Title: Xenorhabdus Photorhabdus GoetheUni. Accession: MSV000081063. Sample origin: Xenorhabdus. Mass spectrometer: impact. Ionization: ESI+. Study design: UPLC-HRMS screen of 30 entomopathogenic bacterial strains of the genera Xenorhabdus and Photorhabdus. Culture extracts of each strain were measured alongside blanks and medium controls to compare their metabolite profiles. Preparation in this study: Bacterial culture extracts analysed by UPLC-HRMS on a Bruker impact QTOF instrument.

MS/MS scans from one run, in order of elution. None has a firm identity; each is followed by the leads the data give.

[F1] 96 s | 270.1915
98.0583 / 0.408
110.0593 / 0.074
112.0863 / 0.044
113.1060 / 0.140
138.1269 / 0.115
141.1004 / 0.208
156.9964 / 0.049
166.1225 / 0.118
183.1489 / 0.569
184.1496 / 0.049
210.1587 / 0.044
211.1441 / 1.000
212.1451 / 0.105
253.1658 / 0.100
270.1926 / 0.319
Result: [M+H]+ of C12H23N5O2; a weak lead is cyclo(L-Leu-Arg), CC(C)CC1NC(=O)C(CCCNC(=N)N)NC1=O or something close to it.
Possible structures for C12H23N5O2 [M+H]+ (probability): cyclo(L-Leu-Arg), CC(C)CC1NC(=O)C(CCCNC(=N)N)NC1=O: 61%; CCC(C)C1NC(=O)C(CCCNC(=N)N)NC1=O (in silico): 5%; something else: 34%
Fragment ions: 98.0583: C5H8NO+; 110.0593: C6H8NO+; 112.0863: C5H10N3+; 113.1060: C6H13N2+; 138.1269: C9H16N+; 141.1004: C7H13N2O+; 166.1225: C10H16NO+; 183.1489: C10H19N2O+; 210.1587: C11H20N3O+; 211.1441: C11H19N2O2+; 253.1658: C12H21N4O2+; 270.1926: C12H24N5O2+ (precursor)

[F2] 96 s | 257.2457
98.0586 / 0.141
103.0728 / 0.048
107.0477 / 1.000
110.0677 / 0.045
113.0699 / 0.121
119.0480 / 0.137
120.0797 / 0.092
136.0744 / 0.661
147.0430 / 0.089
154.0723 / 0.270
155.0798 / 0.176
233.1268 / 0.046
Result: Tentative composition C16H33O2+. This scan alone may not settle the call. Much of the strong signal is not assigned to this ion.

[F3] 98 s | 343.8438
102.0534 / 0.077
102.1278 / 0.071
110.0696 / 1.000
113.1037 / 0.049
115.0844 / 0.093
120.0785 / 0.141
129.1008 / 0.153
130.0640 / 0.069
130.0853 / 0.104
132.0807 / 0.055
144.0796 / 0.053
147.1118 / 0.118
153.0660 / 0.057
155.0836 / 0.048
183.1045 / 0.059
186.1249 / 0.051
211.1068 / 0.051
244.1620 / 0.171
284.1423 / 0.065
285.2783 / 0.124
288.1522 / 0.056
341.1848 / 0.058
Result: Small ions: 115.0844 C5H11N2O+, 102.1278 C6H16N+, 102.0534 C4H8NO2+. Formula: undetermined. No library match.

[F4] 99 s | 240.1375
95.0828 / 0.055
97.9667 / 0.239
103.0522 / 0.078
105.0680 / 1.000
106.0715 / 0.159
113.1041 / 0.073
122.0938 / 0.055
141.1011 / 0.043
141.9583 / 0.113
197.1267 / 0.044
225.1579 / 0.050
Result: Tentative composition C16H18NO+.
Fragment ions: 95.0828: C7H11+; 103.0522: C8H7+; 105.0680: C8H9+; 122.0938: C8H12N+

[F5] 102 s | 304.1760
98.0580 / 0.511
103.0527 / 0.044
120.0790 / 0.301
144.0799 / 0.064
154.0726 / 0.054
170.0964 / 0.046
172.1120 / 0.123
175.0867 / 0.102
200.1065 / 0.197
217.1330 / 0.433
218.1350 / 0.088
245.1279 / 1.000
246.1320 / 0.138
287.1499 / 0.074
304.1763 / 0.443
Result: Likely N=C(N)NCCCC1NC(=O)C(Cc2ccccc2)NC1=O or a close isomer (C15H21N5O2, [M+H]+).
Possible structures for C15H21N5O2 [M+H]+ (probability): N=C(N)NCCCC1NC(=O)C(Cc2ccccc2)NC1=O: 73%; something else: 27%
Fragment ions: 98.0580: C5H8NO+; 103.0527: C8H7+; 120.0790: C8H10N+; 144.0799: C10H10N+; 170.0964: C12H12N+; 172.1120: C12H14N+; 175.0867: C10H11N2O+; 200.1065: C13H14NO+; 217.1330: C13H17N2O+; 245.1279: C14H17N2O2+; 287.1499: C15H19N4O2+; 304.1763: C15H22N5O2+ (precursor)

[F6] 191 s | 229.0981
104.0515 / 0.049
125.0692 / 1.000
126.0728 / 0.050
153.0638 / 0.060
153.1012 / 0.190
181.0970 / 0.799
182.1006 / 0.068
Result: [M+H]+ of C10H16N2O2S; a weak lead is cyclo(methionylpropyl), CSCCC1NC(=O)C2CCCN2C1=O or something close to it.
Possible structures for C10H16N2O2S [M+H]+ (probability): cyclo(methionylpropyl), CSCCC1NC(=O)C2CCCN2C1=O: 58%; something else: 42%
Fragment ions: 104.0515: C4H10NS+; 125.0692: C6H9N2O+; 153.0638: C7H9N2O2+; 153.1012: C8H13N2O+; 181.0970: C9H13N2O2+

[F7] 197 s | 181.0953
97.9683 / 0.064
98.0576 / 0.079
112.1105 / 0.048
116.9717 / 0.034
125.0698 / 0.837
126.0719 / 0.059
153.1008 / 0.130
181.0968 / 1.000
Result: Tentative composition C9H13N2O2+. This scan alone may not settle the call.
Fragment ions: 98.0576: C5H8NO+; 125.0698: C6H9N2O+; 153.1008: C8H13N2O+; 181.0968: C9H13N2O2+ (precursor)

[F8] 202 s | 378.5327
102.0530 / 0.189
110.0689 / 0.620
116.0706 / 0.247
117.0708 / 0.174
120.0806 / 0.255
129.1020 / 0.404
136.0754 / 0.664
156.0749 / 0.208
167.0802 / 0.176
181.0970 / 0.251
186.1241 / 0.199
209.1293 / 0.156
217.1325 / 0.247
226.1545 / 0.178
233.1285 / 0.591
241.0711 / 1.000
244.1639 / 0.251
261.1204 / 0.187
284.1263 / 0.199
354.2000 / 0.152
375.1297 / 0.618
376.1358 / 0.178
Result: Small ions: 116.0706 C5H10NO2+, 102.0530 C4H8NO2+. Formula: undetermined. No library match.

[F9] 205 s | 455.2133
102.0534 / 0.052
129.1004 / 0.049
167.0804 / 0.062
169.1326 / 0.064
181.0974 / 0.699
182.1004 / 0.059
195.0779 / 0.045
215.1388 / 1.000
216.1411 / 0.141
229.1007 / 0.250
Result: Likely formula C20H30N4O8 ([M+H]+, ion C20H31N4O8+).
Possible structures for C20H30N4O8 [M+H]+ (probability): CC(C)C(NC(=O)C1CCCN1C(=O)C(CCC(=O)O)NC(=O)C1CCC(=O)N1)C(=O)O (in silico): 21%; something else: 79%
Fragment ions: 102.0534: C4H8NO2+; 129.1004: C6H13N2O+; 167.0804: C8H11N2O2+; 169.1326: C9H17N2O+; 195.0779: C14H11O+

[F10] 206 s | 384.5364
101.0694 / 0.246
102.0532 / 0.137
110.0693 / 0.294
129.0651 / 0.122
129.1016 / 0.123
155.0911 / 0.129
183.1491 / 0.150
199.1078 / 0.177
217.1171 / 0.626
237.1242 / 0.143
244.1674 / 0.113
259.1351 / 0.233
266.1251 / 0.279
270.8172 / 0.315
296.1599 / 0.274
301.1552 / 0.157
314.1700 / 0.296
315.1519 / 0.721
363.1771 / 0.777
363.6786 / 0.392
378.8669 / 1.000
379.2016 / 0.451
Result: Small ions: 102.0532 C4H8NO2+, 101.0694 C4H9N2O+. Formula: undetermined. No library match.

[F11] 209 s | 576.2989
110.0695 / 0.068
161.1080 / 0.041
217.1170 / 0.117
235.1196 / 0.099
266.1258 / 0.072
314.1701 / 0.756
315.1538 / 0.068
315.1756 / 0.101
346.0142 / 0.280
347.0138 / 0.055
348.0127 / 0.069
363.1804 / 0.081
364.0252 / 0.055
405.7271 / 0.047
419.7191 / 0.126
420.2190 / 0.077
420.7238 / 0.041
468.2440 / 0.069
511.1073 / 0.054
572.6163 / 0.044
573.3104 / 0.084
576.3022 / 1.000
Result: Likely formula C28H41N5O8 ([M+H]+, ion C28H42N5O8+).
Possible structures for C28H41N5O8 [M+H]+ (probability): CC(C)C(N)C(=O)NC(Cc1ccc(O)cc1)C(=O)N1CCCC1C(=O)N1CCCC1C(=O)NC(C(=O)O)C(C)O (in silico): 6%; CC(C)C(NC(=O)C(N)Cc1ccc(O)cc1)C(=O)N1CCCC1C(=O)N1CCCC1C(=O)NC(C(=O)O)C(C)O (in silico): 5%; something else: 89%
Fragment ions: 110.0695: C5H8N3+; 217.1170: C9H17N2O4+; 235.1196: C16H15N2+; 266.1258: C16H16N3O+; 420.2190: C20H30N5O5+; 576.3022: C28H42N5O8+ (precursor)

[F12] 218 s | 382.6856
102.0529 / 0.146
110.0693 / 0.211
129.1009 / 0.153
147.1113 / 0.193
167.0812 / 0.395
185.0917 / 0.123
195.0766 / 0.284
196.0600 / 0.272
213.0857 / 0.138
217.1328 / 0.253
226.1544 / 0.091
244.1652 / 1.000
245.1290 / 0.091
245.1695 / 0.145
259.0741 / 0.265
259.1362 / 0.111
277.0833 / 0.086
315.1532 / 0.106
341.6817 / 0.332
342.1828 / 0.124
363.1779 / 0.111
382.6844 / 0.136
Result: Small ions: 102.0529 C4H8NO2+. Formula: undetermined. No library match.

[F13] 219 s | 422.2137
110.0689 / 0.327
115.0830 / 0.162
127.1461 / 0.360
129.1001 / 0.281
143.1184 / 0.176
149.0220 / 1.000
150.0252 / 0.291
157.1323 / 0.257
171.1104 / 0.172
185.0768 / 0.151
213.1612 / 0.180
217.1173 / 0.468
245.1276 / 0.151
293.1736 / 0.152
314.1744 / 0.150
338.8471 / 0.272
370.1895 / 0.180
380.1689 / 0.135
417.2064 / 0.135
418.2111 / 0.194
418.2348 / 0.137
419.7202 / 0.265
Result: Neutral losses: C5H7NO3 to 293.1736. Small ions: 127.1461 C9H19+. Formula: undetermined. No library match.

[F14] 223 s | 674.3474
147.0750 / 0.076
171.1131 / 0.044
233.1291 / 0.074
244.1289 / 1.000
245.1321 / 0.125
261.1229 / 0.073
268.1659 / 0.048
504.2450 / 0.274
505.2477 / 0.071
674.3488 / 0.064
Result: [M+H]+ of C32H47N7O9; a weak lead is CC(N)C(=O)NC(C(=O)N1CCCC1C(=O)NC(Cc1ccc(O)cc1)C(=O)N1CCCC1C(=O)NC(CCC(N)=O)C(=O)O)C(C)C or something close to it.
Possible structures for C32H47N7O9 [M+H]+ (probability): CC(N)C(=O)NC(C(=O)N1CCCC1C(=O)NC(Cc1ccc(O)cc1)C(=O)N1CCCC1C(=O)NC(CCC(N)=O)C(=O)O)C(C)C: 51%; something else: 49%
Fragment ions: 147.0750: C5H11N2O3+; 171.1131: C8H15N2O2+; 233.1291: C18H17+; 674.3488: C32H48N7O9+ (precursor)

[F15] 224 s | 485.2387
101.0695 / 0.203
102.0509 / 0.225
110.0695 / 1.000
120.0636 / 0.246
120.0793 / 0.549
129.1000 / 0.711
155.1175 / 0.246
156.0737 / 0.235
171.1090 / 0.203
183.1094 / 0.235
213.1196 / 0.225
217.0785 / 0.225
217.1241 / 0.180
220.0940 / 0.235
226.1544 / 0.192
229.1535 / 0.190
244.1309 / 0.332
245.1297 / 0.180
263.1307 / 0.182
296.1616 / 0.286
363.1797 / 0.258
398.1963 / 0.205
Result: Small ions: 120.0636 C4H10NO3+, 101.0695 C4H9N2O+. Formula: undetermined. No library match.

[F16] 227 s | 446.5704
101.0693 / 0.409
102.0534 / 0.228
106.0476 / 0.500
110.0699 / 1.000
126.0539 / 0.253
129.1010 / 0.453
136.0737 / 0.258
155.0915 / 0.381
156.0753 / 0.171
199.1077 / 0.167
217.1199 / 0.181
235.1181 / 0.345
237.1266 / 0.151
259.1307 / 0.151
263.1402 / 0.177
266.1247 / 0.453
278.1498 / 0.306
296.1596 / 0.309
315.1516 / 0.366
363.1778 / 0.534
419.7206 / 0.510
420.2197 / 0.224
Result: Small ions: 106.0476 C3H8NO3+, 102.0534 C4H8NO2+, 101.0693 C4H9N2O+. Formula: undetermined. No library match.

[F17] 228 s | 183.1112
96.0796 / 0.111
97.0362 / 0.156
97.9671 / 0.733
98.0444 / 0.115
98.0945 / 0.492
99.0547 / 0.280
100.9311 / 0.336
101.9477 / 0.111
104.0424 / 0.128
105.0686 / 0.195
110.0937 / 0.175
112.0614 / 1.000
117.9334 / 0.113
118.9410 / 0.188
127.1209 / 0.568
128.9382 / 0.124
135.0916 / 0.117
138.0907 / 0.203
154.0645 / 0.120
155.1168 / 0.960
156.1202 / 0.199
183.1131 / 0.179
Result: Tentative composition C9H15N2O2+.
Possible structures for C9H14N2O2 [M+H]+ (probability): 8-methyl-6,9-diazaspiro[4.5]decane-7,10-dione, CC1NC(=O)C2(CCCC2)NC1=O: 11%; something else: 89%
Fragment ions: 96.0796: C6H10N+; 98.0945: C6H12N+; 99.0547: C4H7N2O+; 105.0686: C8H9+; 110.0937: C7H12N+; 127.1209: C7H15N2+; 135.0916: C8H11N2+; 138.0907: C8H12NO+; 155.1168: C8H15N2O+; 183.1131: C9H15N2O2+ (precursor)

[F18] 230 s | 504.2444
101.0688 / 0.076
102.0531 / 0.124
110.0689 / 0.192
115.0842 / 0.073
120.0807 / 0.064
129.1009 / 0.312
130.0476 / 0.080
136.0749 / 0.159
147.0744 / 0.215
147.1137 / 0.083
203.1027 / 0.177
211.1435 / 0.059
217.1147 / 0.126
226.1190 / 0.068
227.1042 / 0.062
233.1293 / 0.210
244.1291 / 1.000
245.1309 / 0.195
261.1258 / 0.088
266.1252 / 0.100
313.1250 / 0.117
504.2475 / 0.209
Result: Likely formula C24H33N5O7 ([M+H]+, ion C24H34N5O7+). This scan alone may not settle the call.
Possible structures for C24H33N5O7 [M+H]+ (probability): NC(=O)CCC(NC(=O)C1CCCN1C(=O)C(Cc1ccc(O)cc1)NC(=O)C1CCCN1)C(=O)O (in silico): 19%; something else: 81%
Fragment ions: 101.0688: C4H9N2O+; 102.0531: C4H8NO2+; 110.0689: C5H8N3+; 120.0807: C8H10N+; 129.1009: C6H13N2O+; 130.0476: C5H8NO3+; 136.0749: C8H10NO+; 147.0744: C5H11N2O3+; 147.1137: C11H15+; 211.1435: C11H19N2O2+; 227.1042: C15H15O2+; 233.1293: C18H17+; 261.1258: C19H17O+

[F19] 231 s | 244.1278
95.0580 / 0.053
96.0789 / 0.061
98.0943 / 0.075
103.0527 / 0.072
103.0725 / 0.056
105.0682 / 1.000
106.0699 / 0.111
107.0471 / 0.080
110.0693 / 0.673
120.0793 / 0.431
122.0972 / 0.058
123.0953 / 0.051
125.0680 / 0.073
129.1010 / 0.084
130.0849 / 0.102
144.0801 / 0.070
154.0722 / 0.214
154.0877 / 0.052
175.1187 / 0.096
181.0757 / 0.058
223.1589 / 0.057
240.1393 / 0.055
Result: Small ions: 98.0943 C6H12N+. Ranked ion formulas (unconfirmed): C10H18N3O4+ (79% of fragment height). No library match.

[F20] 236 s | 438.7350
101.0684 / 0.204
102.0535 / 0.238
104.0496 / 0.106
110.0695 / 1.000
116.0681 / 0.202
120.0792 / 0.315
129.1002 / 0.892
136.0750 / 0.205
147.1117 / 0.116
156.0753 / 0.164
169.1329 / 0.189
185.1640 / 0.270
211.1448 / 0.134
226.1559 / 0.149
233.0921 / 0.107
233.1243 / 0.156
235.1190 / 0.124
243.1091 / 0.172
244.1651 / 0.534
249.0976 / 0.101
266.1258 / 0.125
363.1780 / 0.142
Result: Small ions: 116.0681 C5H10NO2+, 102.0535 C4H8NO2+, 101.0684 C4H9N2O+. Formula: undetermined. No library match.

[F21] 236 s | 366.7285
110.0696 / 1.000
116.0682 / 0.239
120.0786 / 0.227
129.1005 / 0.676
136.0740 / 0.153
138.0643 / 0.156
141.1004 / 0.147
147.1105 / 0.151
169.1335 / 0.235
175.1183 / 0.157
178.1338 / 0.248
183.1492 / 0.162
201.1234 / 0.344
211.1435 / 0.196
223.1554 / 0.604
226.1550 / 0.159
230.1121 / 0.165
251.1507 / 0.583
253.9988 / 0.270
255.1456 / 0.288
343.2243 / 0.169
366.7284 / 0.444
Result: Small ions: 116.0682 C5H10NO2+. Formula: undetermined. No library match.

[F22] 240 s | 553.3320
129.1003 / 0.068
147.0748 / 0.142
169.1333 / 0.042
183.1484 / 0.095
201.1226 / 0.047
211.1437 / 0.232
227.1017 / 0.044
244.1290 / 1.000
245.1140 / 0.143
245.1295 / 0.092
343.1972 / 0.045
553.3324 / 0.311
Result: [M+H]+ of C26H44N6O7; a weak lead is CC(C)CC(N)C(=O)N1CCCC1C(=O)NC(C(=O)N1CCCC1C(=O)NC(CCC(N)=O)C(=O)O)C(C)C or something close to it.
Possible structures for C26H44N6O7 [M+H]+ (probability): CC(C)CC(N)C(=O)N1CCCC1C(=O)NC(C(=O)N1CCCC1C(=O)NC(CCC(N)=O)C(=O)O)C(C)C: 52%; CCC(C)C(N)C(=O)N1CCCC1C(=O)NC(C(=O)N1CCCC1C(=O)NC(CCC(N)=O)C(=O)O)C(C)C (in silico): 7%; something else: 41%
Fragment ions: 129.1003: C6H13N2O+; 147.0748: C5H11N2O3+; 169.1333: C9H17N2O+; 183.1484: C10H19N2O+; 201.1226: C9H17N2O3+; 553.3324: C26H45N6O7+ (precursor)
